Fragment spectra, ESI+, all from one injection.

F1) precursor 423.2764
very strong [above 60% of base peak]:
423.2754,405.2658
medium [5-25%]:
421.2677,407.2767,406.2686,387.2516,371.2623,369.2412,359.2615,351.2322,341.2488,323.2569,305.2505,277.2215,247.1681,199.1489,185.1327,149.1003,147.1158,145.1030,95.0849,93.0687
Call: Precursor loses H2O to 405.2658, CH2O2 + H2O to 359.2615. Tentative composition C24H39O6+. Confidence 0.84. Retention 5.5 min.

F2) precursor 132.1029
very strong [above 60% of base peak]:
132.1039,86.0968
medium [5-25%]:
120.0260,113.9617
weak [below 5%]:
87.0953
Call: Precursor loses CH2O2 to 86.0968. [M+H]+ of C6H13NO2; a weak lead is Leucine, CC(C)CC(N)C(=O)O or something close to it. Confidence 0.61. Retention 5.5 min.
Possible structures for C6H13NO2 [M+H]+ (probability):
- Leucine, CC(C)CC(N)C(=O)O (0.61)
- Isoleucine, CCC(C)C(N)C(=O)O (0.07)
- other (0.32)

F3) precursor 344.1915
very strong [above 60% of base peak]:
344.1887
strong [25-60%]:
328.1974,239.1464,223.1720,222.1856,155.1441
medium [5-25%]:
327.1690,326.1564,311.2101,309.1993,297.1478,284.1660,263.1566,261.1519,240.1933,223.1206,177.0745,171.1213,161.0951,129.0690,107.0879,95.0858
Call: Tentative composition C17H30NO4S+. A better scan would help confirm this. Confidence 0.85. Retention 5.6 min.

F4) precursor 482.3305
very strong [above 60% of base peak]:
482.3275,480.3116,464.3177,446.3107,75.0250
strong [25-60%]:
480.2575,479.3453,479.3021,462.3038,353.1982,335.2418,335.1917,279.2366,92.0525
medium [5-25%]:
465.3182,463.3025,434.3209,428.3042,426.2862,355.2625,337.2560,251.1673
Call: Precursor loses H2O to 464.3177, 2 H2O to 446.3107. C27H48NO4S+; most likely C27H47NO4S as [M+H]+. No structure assigned. Retention 5.6 min.

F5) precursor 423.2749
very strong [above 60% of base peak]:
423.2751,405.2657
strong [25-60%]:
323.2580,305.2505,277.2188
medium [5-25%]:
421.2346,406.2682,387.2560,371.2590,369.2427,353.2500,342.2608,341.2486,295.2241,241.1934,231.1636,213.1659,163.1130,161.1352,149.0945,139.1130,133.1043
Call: Precursor loses H2O to 405.2657, 2 H2O to 387.2560, 3 H2O to 369.2427, C6H10O4 to 277.2188. Tentative composition C24H39O6+. Confidence 0.61. Retention 5.6 min.

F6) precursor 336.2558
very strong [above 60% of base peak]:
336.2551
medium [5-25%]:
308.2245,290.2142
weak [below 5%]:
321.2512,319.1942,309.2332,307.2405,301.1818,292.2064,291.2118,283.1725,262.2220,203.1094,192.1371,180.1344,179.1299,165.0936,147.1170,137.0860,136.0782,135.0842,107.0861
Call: Precursor loses C2H4 to 308.2245, C2H6O to 290.2142. Tentative composition C20H34NO3+. Confidence 0.62. Retention 5.6 min.

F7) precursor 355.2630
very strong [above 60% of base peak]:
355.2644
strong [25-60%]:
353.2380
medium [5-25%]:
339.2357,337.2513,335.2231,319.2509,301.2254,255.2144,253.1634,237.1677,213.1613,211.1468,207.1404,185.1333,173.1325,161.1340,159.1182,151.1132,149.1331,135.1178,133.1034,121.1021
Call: Precursor loses H2O to 337.2513. Main product ions: 161.1340 C12H17+, 159.1182 C12H15+, 135.1178 C10H15+. Tentative composition C24H35O2+. Retention 5.6 min.

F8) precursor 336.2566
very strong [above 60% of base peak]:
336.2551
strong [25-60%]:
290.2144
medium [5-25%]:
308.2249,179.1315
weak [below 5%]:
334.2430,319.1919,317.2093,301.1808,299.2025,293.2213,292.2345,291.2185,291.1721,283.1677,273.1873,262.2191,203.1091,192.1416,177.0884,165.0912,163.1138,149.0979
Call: Precursor loses C2H4 to 308.2249, C2H6O to 290.2144. Tentative composition C20H34NO3+. A better scan would help confirm this. Confidence 0.66. Retention 5.6 min.
Possible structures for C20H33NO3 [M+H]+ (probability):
- ethyl 4-(11-hydroxyundecylamino)benzoate, CCOC(=O)c1ccc(NCCCCCCCCCCCO)cc1 (0.12)
- other (0.88)

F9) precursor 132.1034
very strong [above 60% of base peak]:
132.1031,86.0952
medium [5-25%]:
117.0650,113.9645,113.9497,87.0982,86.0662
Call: Tentative composition C6H14NO2+. A better scan would help confirm this. Retention 5.6 min.

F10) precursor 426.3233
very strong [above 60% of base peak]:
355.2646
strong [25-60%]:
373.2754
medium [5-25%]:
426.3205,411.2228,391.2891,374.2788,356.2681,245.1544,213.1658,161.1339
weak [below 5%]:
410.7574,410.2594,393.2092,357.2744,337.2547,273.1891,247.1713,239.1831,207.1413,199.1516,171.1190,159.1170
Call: C24H44NO5+; most likely C24H40O5 as [M+NH4]+. No structure assigned. Class: Steroids and steroid derivatives. A better scan would help confirm this. Confidence 0.79. Retention 5.7 min.
Possible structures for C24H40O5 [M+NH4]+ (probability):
- Muricholic acid, CC(CCC(=O)O)C1CCC2C3C(O)C(O)C4CC(O)CCC4(C)C3CCC12C (0.20)
- cholic acid, CC(CCC(=O)O)C1CCC2C3C(O)CC4CC(O)CCC4(C)C3CC(O)C12C (0.04)
- CC(CCC(=O)O)C1CC(O)C2C3CCC4CC(O)CCC4(C)C3C(O)CC12C (0.03)
- 1beta,3alpha,7alpha-Trihydroxy-5beta-cholan-24-oic Acid, CC(CCC(=O)O)C1CCC2C3C(O)CC4CC(O)CC(O)C4(C)C3CCC12C (0.03)
- 1,3,12-Trihydroxycholan-24-oic acid, CC(CCC(=O)O)C1CCC2C3CCC4CC(O)CC(O)C4(C)C3CC(O)C12C (0.03)
- other (0.67)

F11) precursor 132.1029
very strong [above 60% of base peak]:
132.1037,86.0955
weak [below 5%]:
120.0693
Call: C6H14NO2+; most likely C6H13NO2 as [M+H]+. No structure assigned. A better scan would help confirm this. Confidence 0.85. Retention 5.8 min.
Possible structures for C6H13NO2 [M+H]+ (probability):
- Isoleucine, CCC(C)C(N)C(=O)O (0.30)
- Leucine, CC(C)CC(N)C(=O)O (0.05)
- other (0.65)

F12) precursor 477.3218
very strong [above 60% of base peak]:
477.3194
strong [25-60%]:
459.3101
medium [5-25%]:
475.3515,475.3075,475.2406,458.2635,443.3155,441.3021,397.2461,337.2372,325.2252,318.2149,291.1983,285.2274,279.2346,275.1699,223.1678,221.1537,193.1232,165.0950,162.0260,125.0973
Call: Precursor loses H2O to 459.3101, 2 H2O to 441.3021. Tentative composition C28H45O6+. This ion alone may not settle the call. Retention 5.8 min.

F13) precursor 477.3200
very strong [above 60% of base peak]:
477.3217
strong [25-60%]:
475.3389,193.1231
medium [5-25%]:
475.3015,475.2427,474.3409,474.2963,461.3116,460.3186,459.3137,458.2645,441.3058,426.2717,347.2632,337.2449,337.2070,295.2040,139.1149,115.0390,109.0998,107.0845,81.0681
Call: Tentative composition C28H45O6+. This ion alone may not settle the call. Retention 5.8 min.

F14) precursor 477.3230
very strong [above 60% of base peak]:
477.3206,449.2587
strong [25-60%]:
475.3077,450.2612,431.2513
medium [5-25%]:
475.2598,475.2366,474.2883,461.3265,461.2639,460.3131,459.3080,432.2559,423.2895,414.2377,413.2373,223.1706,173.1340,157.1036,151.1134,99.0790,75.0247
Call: Tentative composition C28H45O6+. This ion alone may not settle the call. Some main peaks are unassigned, so the spectrum may be mixed. Retention 5.9 min.

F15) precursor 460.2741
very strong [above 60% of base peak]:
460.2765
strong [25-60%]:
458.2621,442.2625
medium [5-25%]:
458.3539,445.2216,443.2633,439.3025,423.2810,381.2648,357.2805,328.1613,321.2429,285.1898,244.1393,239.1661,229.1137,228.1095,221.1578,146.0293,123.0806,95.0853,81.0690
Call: Precursor loses H2O to 442.2625. Retention 5.9 min.

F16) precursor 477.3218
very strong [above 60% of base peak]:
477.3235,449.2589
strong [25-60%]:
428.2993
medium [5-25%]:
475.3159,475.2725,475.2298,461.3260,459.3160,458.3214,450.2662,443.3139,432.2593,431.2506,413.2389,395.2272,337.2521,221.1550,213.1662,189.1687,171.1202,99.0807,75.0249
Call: Tentative composition C28H45O6+. This ion alone may not settle the call. Some main peaks are unassigned, so the spectrum may be mixed. Retention 5.9 min.

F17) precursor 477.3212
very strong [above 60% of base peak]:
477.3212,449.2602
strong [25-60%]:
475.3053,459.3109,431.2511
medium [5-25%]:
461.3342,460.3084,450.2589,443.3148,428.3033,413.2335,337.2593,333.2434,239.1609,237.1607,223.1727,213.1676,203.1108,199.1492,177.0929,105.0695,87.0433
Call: Precursor loses H2O to 459.3109. Fragments with one fitting formula: 87.0433 C4H7O2+. Retention 6.0 min.

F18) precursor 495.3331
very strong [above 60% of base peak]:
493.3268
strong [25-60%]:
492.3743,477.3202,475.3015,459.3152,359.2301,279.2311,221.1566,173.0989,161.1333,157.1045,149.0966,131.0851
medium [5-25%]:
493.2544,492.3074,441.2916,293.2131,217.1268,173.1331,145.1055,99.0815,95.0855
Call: Precursor loses H2O to 477.3202, 2 H2O to 459.3152. Tentative composition C28H47O7+. Retention 6.0 min.

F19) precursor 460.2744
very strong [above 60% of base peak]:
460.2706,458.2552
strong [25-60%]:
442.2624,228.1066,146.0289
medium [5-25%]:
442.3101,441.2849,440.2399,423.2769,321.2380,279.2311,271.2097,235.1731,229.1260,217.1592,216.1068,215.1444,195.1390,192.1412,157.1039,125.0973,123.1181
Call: Precursor loses H2O to 442.2624. Formula candidates: C23H42NO6S+, score 0.56. Top candidate: [M+H]+ of C23H41NO6S. Under C23H42NO6S+: peaks explained: 442.2624 C23H40NO5S+, 228.1066 C11H18NO2S+, 146.0289 C5H8NO2S+. Retention 6.0 min.

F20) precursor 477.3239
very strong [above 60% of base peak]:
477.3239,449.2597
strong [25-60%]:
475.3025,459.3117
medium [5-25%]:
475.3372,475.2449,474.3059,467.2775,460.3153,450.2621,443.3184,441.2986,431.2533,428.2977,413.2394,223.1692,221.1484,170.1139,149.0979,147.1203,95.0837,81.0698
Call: Precursor loses H2O to 459.3117. Tentative composition C28H45O6+. This ion alone may not settle the call. Retention 6.0 min.

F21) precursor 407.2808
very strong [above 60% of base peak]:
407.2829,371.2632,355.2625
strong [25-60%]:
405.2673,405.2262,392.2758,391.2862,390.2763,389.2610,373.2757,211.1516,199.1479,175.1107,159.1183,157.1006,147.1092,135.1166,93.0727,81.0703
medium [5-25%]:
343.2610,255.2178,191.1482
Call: Assigned ions: 371.2632 C24H35O3+, 157.1006 C12H13+. Tentative composition C24H39O5+. Retention 6.0 min.

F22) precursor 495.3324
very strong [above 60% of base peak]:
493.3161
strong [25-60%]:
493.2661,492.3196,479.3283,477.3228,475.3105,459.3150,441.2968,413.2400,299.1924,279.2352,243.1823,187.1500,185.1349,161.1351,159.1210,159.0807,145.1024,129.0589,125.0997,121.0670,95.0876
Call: Precursor loses H2O to 477.3228, 2 H2O to 459.3150. Fragments: 477.3228 C28H45O6+, 459.3150 C28H43O5+, 279.2352 C18H31O2+, 145.1024 C11H13+, 121.0670 C8H9O+, 95.0876 C7H11+. Tentative composition C28H47O7+. Retention 6.0 min.

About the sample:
Organism: Mus musculus
Acquired on: maXis
Method: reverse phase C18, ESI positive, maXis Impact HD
Treatment: high-fat diet
Antibiotics: none
Time: 6 months
Health: obese, CD8KO
Material: feces
Extract: ethanol-water (9:1)
Strain: C57Bl/6
Genotype: Cd8a knockout
Study: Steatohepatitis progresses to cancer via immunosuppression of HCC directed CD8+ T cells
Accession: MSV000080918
